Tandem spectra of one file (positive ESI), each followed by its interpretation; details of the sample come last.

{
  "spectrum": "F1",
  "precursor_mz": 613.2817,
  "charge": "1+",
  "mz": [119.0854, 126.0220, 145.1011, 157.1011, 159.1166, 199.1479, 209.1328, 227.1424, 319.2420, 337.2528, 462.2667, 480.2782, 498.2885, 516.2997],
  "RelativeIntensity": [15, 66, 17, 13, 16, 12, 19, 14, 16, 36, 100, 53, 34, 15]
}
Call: Ion formula C26H49N2O10S2+; adduct and structure open. (p = 0.97). Elutes at 372 s.
Assigned peaks: 516.2997: C26H46NO7S+ loss of H3NO3S | 227.1424: C16H19O+ | 209.1328: C16H17+ | 199.1479: C15H19+ | 159.1166: C12H15+ | 157.1011: C12H13+ | 145.1011: C11H13+ | 126.0220: C2H8NO3S+ | 119.0854: C9H11+

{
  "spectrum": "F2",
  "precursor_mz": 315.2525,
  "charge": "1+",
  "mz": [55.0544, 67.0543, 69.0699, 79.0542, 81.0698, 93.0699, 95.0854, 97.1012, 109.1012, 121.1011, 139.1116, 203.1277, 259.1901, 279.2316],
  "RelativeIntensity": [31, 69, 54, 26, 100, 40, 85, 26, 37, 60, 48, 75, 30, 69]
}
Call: A weak lead: FA 18:1;O2, C18H34O4, [M+H]+. (p = 0.55). Elutes at 389 s.
Assigned peaks: 279.2316: C18H31O2+ loss of 2 H2O | 259.1901: C14H27O4+ loss of C4H8 | 203.1277: C10H19O4+ | 139.1116: C9H15O+ | 121.1011: C9H13+ | 109.1012: C8H13+ | 97.1012: C7H13+ | 95.0854: C7H11+ | 93.0699: C7H9+ | 81.0698: C6H9+ | 79.0542: C6H7+ | 69.0699: C5H9+ | 67.0543: C5H7+ | 55.0544: C4H7+

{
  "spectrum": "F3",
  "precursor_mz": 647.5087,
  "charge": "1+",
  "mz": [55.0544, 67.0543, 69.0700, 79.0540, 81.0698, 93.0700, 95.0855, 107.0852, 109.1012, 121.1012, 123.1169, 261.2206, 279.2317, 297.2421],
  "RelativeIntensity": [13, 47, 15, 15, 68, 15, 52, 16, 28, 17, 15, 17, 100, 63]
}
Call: Tentative composition C36H71O9+. Another ion of the same compound would help confirm this. (p = 0.75). Elutes at 394 s.
Assigned peaks: 297.2421: C18H33O3+ | 279.2317: C18H31O2+ | 261.2206: C18H29O+ | 123.1169: C9H15+ | 121.1012: C9H13+ | 109.1012: C8H13+ | 107.0852: C8H11+ | 95.0855: C7H11+ | 93.0700: C7H9+ | 81.0698: C6H9+ | 79.0540: C6H7+ | 69.0700: C5H9+ | 67.0543: C5H7+ | 55.0544: C4H7+

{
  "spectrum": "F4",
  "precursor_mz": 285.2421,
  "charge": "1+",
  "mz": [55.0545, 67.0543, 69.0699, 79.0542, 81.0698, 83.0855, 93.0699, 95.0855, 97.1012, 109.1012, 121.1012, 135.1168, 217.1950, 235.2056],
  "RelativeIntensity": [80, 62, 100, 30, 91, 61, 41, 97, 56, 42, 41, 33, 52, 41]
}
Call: Ion formula C17H33O3+; adduct and structure open. Likely class: Fatty Acyls. (p = 1.00). Elutes at 383 s.
Assigned peaks: 235.2056: C16H27O+ loss of CH6O2 | 217.1950: C16H25+ loss of CH8O3 | 135.1168: C10H15+ | 121.1012: C9H13+ | 109.1012: C8H13+ | 97.1012: C7H13+ | 95.0855: C7H11+ | 93.0699: C7H9+ | 83.0855: C6H11+ | 81.0698: C6H9+ | 79.0542: C6H7+ | 69.0699: C5H9+ | 67.0543: C5H7+ | 55.0545: C4H7+

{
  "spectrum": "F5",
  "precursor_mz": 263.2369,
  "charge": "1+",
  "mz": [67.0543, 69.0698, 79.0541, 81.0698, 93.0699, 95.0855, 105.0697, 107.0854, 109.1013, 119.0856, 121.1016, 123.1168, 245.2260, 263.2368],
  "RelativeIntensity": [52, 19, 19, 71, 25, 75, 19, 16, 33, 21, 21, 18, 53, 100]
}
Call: Ion formula C18H31O+; adduct and structure open. Likely class: Fatty Acyls. (p = 1.00). Elutes at 386 s.
Assigned peaks: 263.2368: precursor | 245.2260: C18H29+ loss of H2O | 123.1168: C9H15+ | 121.1016: C9H13+ | 119.0856: C9H11+ | 109.1013: C8H13+ | 107.0854: C8H11+ | 105.0697: C8H9+ | 95.0855: C7H11+ | 93.0699: C7H9+ | 81.0698: C6H9+ | 79.0541: C6H7+ | 69.0698: C5H9+ | 67.0543: C5H7+

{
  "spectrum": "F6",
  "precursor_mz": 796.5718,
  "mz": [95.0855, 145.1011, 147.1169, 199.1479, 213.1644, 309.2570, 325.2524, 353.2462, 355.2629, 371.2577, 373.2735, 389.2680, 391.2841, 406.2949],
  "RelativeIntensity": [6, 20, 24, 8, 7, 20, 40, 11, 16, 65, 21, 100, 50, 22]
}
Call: Tentative composition C48H78NO8+. (p = 0.72). Elutes at 390 s.
Assigned peaks: 406.2949: C24H40NO4+ | 391.2841: C24H39O4+ | 389.2680: C24H37O4+ | 373.2735: C24H37O3+ | 371.2577: C24H35O3+ | 355.2629: C24H35O2+ | 353.2462: C24H33O2+ | 325.2524: C23H33O+ | 309.2570: C23H33+ | 213.1644: C16H21+ | 199.1479: C15H19+ | 147.1169: C11H15+ | 145.1011: C11H13+ | 95.0855: C7H11+

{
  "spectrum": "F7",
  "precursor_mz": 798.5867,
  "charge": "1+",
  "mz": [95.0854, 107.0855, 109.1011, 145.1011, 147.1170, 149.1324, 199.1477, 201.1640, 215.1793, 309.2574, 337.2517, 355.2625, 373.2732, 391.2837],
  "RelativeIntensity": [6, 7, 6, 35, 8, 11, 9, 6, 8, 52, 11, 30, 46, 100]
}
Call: [2M+NH4]+ of C24H38O4; probably 12-Ketolithocholic acid, CC(CCC(=O)O)C1CCC2C3CCC4CC(O)CCC4(C)C3CC(=O)C12C or a near isomer. Another ion of the same compound would help confirm this. (p = 0.78). Elutes at 389 s.
Assigned peaks: 391.2837: C24H39O4+ | 373.2732: C24H37O3+ | 355.2625: C24H35O2+ | 337.2517: C24H33O+ | 309.2574: C23H33+ | 215.1793: C16H23+ | 201.1640: C15H21+ | 199.1477: C15H19+ | 149.1324: C11H17+ | 147.1170: C11H15+ | 145.1011: C11H13+ | 109.1011: C8H13+ | 107.0855: C8H11+ | 95.0854: C7H11+

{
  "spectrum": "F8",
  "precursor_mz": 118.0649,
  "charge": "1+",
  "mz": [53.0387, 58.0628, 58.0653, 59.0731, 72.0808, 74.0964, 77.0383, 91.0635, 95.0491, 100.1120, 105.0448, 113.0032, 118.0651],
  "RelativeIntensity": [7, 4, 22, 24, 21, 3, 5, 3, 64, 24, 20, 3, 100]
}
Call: Ion formula C8H8N+; adduct and structure open. Elutes at 381 s.

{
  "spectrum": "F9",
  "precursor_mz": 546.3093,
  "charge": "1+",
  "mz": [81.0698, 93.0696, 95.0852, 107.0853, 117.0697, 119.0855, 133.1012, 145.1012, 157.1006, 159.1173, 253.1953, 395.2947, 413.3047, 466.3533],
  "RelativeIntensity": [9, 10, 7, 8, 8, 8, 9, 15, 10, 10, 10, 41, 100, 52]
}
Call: Ion formula C27H48NO8S+; adduct and structure open. Elutes at 378 s.

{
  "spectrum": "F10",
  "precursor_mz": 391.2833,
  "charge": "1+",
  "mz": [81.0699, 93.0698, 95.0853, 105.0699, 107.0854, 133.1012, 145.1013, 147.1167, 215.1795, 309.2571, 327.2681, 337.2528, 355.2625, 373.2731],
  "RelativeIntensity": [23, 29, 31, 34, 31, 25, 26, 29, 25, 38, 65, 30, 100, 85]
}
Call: [M+H]+ of C24H38O4; a weak lead is 12-Ketolithocholic acid, CC(CCC(=O)O)C1CCC2C3CCC4CC(O)CCC4(C)C3CC(=O)C12C or something close to it. (p = 0.57). Elutes at 371 s.
Assigned peaks: 373.2731: C24H37O3+ loss of H2O | 355.2625: C24H35O2+ loss of 2 H2O | 337.2528: C24H33O+ loss of 3 H2O | 327.2681: C23H35O+ loss of CH2O2 + H2O | 309.2571: C23H33+ loss of CH6O4 | 215.1795: C16H23+ | 147.1167: C11H15+ | 145.1013: C11H13+ | 133.1012: C10H13+ | 107.0854: C8H11+ | 105.0699: C8H9+ | 95.0853: C7H11+ | 93.0698: C7H9+ | 81.0699: C6H9+
Chance of each structure for C24H38O4 [M+H]+: 0.08 12-Ketolithocholic acid, CC(CCC(=O)O)C1CCC2C3CCC4CC(O)CCC4(C)C3CC(=O)C12C | 0.04 7beta-Hydroxy-12-oxo-5beta-cholan-24-oic Acid, CC(CCC(=O)O)C1CCC2C3C(O)CC4CCCCC4(C)C3CC(=O)C12C | 0.04 CC(CC(O)C(=O)O)C1CCC2C3CCC4CCCCC4(C)C3CC(=O)C12C | 0.84 not listed

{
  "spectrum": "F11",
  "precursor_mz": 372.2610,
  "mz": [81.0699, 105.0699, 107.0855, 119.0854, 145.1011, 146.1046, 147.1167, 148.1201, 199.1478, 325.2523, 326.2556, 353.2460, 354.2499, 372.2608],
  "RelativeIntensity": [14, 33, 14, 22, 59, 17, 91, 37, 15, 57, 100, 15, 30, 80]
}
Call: Ion formula C24H35O3+; adduct and structure open. Likely class: Steroids and steroid derivatives. The selected precursor is its M+1 isotope peak. (p = 0.98). Elutes at 390 s.

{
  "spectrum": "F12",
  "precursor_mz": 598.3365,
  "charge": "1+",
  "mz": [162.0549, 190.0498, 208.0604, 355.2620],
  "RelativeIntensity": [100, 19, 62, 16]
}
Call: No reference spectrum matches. Candidate ion formulas, none certain: C34H48NO8+, score 0.66; C27H53NO11P+, score 0.08. Assuming C34H48NO8+: peaks explained: 355.2620 C24H35O2+, 208.0604 C10H10NO4+, 190.0498 C10H8NO3+, 162.0549 C9H8NO2+. Elutes at 392 s.

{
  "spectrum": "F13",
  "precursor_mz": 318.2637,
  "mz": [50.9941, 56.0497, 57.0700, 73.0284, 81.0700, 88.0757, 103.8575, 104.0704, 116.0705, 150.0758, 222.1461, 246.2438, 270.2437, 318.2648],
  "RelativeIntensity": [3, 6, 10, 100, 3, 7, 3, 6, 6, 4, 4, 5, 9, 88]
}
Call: Tentative composition C17H36NO4+. (p = 0.88). Elutes at 365 s.
Assigned peaks: 318.2648: precursor | 150.0758: C5H12NO4+ | 116.0705: C5H10NO2+ | 104.0704: C4H10NO2+ | 88.0757: C4H10NO+ | 73.0284: C3H5O2+ | 57.0700: C4H9+ | 56.0497: C3H6N+

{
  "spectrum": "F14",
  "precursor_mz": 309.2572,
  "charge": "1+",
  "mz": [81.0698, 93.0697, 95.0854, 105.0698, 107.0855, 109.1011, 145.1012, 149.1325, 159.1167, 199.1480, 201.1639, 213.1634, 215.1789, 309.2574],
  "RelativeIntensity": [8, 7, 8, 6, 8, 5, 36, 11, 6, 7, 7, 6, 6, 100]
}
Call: Tentative composition C23H33+. A better scan would help confirm this. (p = 0.83). Elutes at 389 s.
Assigned peaks: 309.2574: precursor | 215.1789: C16H23+ loss of C7H10 | 213.1634: C16H21+ loss of C7H12 | 201.1639: C15H21+ | 199.1480: C15H19+ | 159.1167: C12H15+ | 149.1325: C11H17+ | 145.1012: C11H13+ | 109.1011: C8H13+ | 107.0855: C8H11+ | 105.0698: C8H9+ | 95.0854: C7H11+ | 93.0697: C7H9+ | 81.0698: C6H9+

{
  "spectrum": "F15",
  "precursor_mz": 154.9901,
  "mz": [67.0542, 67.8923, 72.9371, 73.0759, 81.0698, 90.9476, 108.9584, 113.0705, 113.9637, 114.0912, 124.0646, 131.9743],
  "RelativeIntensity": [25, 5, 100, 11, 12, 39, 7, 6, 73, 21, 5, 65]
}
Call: Probably not a sample metabolite as such: iron adduct ion, FeC4H7N2O+. (p = 0.95). Elutes at 393 s.

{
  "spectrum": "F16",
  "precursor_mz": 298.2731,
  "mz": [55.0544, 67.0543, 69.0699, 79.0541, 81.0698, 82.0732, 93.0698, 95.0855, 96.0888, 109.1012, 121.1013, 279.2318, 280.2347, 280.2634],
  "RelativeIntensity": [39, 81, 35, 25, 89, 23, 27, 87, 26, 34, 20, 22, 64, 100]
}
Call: Ion formula C18H36NO2+; adduct and structure open. (p = 0.97). Elutes at 386 s.
Assigned peaks: 280.2634: C18H34NO+ loss of H2O | 121.1013: C9H13+ | 109.1012: C8H13+ | 95.0855: C7H11+ | 93.0698: C7H9+ | 81.0698: C6H9+ | 79.0541: C6H7+ | 69.0699: C5H9+ | 67.0543: C5H7+ | 55.0544: C4H7+

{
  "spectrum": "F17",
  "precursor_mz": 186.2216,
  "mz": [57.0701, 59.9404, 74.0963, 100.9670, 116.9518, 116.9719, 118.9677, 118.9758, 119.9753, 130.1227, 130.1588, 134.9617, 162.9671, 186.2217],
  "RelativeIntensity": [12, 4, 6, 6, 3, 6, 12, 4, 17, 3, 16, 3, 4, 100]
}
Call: Ion formula C12H28N+; adduct and structure open. Elutes at 365 s.

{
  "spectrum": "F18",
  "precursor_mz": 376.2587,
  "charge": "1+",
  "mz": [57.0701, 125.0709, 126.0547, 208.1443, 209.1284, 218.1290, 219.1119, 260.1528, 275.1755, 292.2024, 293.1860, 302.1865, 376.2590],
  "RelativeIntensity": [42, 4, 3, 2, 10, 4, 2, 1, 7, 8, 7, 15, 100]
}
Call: Likely CC(C)(C)C(=O)Nc1cc(NC(=O)C(C)(C)C)cc(NC(=O)C(C)(C)C)c1 (C21H33N3O3, [M+H]+). (p = 0.75). Elutes at 383 s.
Assigned peaks: 376.2590: precursor | 302.1865: C17H24N3O2+ loss of C4H10O | 293.1860: C16H25N2O3+ loss of C5H9N | 292.2024: C16H26N3O2+ loss of C5H8O | 275.1755: C16H23N2O2+ | 219.1119: C12H15N2O2+ | 218.1290: C12H16N3O+ | 209.1284: C11H17N2O2+ | 126.0547: C6H8NO2+ | 125.0709: C6H9N2O+ | 57.0701: C4H9+
Chance of each structure for C21H33N3O3 [M+H]+: 0.75 CC(C)(C)C(=O)Nc1cc(NC(=O)C(C)(C)C)cc(NC(=O)C(C)(C)C)c1 | 0.25 not listed

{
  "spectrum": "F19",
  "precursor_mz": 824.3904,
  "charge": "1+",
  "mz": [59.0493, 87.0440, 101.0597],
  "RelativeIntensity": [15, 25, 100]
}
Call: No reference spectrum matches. No formula scored well. Low-mass fragments fit 101.0597 C5H9O2+, 87.0440 C4H7O2+, 59.0493 C3H7O+. Elutes at 385 s.

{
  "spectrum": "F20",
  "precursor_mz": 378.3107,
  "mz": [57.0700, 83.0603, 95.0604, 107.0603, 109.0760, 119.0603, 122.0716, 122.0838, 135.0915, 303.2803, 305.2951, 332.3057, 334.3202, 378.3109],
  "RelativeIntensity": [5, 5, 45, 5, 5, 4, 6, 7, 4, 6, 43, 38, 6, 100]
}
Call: Ion formula C22H40N3O2+; adduct and structure open. A better scan would help confirm this. (p = 0.92). Elutes at 382 s.
Assigned peaks: 378.3109: precursor | 332.3057: C21H38N3+ loss of CH2O2 | 305.2951: C20H37N2+ loss of C2H3NO2 | 303.2803: C20H35N2+ loss of C2H5NO2 | 135.0915: C8H11N2+ | 122.0838: C7H10N2+• | 122.0716: C6H8N3+ | 119.0603: C7H7N2+ | 109.0760: C6H9N2+ | 107.0603: C6H7N2+ | 95.0604: C5H7N2+ | 83.0603: C4H7N2+ | 57.0700: C4H9+
Chance of each structure for C22H39N3O2 [M+H]+: 0.06 CCCCCCC=CCCCCCCCCNC(Cc1cnc[nH]1)C(=O)O (in silico) | 0.05 CCCCCCCCCCCCCCCC1NC(C(=O)O)Cc2[nH]cnc21 (in silico) | 0.89 not listed

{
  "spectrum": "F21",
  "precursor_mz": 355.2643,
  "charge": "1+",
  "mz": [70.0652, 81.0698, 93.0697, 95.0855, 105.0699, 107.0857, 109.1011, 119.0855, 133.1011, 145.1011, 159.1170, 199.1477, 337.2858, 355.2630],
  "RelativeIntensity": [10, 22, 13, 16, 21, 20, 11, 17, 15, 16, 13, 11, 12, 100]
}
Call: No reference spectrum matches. No formula scored well. Low-mass fragments fit 159.1170 C12H15+, 145.1011 C11H13+, 133.1011 C10H13+, 119.0855 C9H11+, 109.1011 C8H13+, 107.0857 C8H11+, 105.0699 C8H9+, 95.0855 C7H11+, 93.0697 C7H9+, 81.0698 C6H9+, 70.0652 C4H8N+. Commonly read as 70.0652 (proline immonium), though other structures fit. Elutes at 366 s.

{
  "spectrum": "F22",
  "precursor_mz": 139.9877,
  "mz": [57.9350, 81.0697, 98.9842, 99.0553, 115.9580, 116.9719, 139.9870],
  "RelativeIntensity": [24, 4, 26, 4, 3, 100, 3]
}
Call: Reads as inorganic or metal-containing ion. (p = 0.80). Elutes at 382 s.

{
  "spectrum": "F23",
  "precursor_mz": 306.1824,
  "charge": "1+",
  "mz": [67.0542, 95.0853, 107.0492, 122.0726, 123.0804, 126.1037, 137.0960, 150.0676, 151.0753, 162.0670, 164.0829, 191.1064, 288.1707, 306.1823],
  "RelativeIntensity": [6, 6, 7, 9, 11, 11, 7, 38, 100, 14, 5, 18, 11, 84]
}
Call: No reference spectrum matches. Candidate ion formulas, none certain: C14H29NO4P+, score 0.10. Losses from the precursor: H2O to 288.1707. Low-mass fragments fit 137.0960 C9H13O+, 123.0804 C8H11O+, 107.0492 C7H7O+, 95.0853 C7H11+, 67.0542 C5H7+. Elutes at 376 s.

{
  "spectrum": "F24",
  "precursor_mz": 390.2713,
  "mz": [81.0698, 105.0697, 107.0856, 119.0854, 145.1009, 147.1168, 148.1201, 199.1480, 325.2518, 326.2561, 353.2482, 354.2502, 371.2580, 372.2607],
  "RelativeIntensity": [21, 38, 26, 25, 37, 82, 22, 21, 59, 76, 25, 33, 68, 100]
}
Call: Ion formula C24H37O4+; adduct and structure open. Likely class: Steroids and steroid derivatives. The selected precursor is its M+1 isotope peak. (p = 0.95). Elutes at 391 s.

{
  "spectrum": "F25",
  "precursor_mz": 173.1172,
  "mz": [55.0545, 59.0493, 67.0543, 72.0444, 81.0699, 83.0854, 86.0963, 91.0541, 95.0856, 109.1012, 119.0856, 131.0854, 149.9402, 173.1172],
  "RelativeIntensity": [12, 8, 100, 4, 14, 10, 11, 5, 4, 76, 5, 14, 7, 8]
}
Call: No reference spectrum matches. No formula scored well. Losses from the precursor: CH2O2 + H2O to 109.1012. Low-mass fragments fit 109.1012 C8H13+, 83.0854 C6H11+, 81.0699 C6H9+, 67.0543 C5H7+, 59.0493 C3H7O+, 55.0545 C4H7+. Elutes at 382 s.

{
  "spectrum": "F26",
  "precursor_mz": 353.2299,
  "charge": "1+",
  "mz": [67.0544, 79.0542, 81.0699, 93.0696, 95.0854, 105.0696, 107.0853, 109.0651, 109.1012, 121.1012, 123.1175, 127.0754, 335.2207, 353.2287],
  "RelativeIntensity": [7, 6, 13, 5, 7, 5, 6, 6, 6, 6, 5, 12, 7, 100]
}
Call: Tentative composition C18H34NaO5+. A better scan would help confirm this. (p = 0.68). Elutes at 362 s.
Assigned peaks: 353.2287: precursor | 127.0754: C7H11O2+ | 123.1175: C9H15+ | 121.1012: C9H13+ | 109.1012: C8H13+ | 109.0651: C7H9O+ | 107.0853: C8H11+ | 105.0696: C8H9+ | 95.0854: C7H11+ | 93.0696: C7H9+ | 81.0699: C6H9+ | 79.0542: C6H7+ | 67.0544: C5H7+

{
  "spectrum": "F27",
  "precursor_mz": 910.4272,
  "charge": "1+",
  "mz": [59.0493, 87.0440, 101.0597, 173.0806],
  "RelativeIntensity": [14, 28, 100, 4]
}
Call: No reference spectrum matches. No formula scored well. Low-mass fragments fit 101.0597 C5H9O2+, 87.0440 C4H7O2+, 59.0493 C3H7O+. Elutes at 393 s.

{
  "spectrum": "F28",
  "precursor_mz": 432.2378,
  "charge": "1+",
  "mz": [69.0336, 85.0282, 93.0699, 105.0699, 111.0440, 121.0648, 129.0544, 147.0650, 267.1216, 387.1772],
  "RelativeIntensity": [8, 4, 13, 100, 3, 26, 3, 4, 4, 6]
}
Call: Tentative composition C24H34NO6+. (p = 0.85). Elutes at 374 s.
Assigned peaks: 147.0650: C6H11O4+ | 121.0648: C8H9O+ | 105.0699: C8H9+ | 93.0699: C7H9+ | 69.0336: C4H5O+

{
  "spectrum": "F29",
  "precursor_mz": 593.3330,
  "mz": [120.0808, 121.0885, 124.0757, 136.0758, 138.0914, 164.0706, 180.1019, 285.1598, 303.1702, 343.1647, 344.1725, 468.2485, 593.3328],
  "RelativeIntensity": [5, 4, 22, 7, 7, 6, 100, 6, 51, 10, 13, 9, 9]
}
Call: Likely Urobilinogen, CCC1=C(C)C(Cc2[nH]c(Cc3[nH]c(CC4NC(=O)C(C)=C4CC)c(C)c3CCC(=O)O)c(CCC(=O)O)c2C)NC1=O (C33H44N4O6, [M+H]+). (p = 0.71). Elutes at 362 s.
Assigned peaks: 593.3328: precursor | 468.2485: C26H34N3O5+ | 344.1725: C19H24N2O4+• | 343.1647: C19H23N2O4+ | 303.1702: C17H23N2O3+ | 285.1598: C17H21N2O2+ | 180.1019: C10H14NO2+ | 164.0706: C9H10NO2+ | 138.0914: C8H12NO+ | 136.0758: C8H10NO+ | 124.0757: C7H10NO+ | 120.0808: C8H10N+
Chance of each structure for C33H44N4O6 [M+H]+: 0.71 Urobilinogen, CCC1=C(C)C(Cc2[nH]c(Cc3[nH]c(CC4NC(=O)C(C)=C4CC)c(C)c3CCC(=O)O)c(CCC(=O)O)c2C)NC1=O | 0.06 CCC1=C(C)C(Cc2[nH]c(Cc3[nH]c(CC4NC(=O)C(CC)=C4C)c(C)c3CCC(=O)O)c(CCC(=O)O)c2C)NC1=O | 0.23 not listed

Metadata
Species: Mus musculus
Acquired on: Q Exactive
Study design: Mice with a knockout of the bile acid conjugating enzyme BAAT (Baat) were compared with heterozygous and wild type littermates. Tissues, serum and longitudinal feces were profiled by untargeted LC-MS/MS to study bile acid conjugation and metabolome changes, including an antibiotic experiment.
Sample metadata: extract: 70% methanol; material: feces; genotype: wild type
Dataset: BAAT knockout mouse metabolome
MassIVE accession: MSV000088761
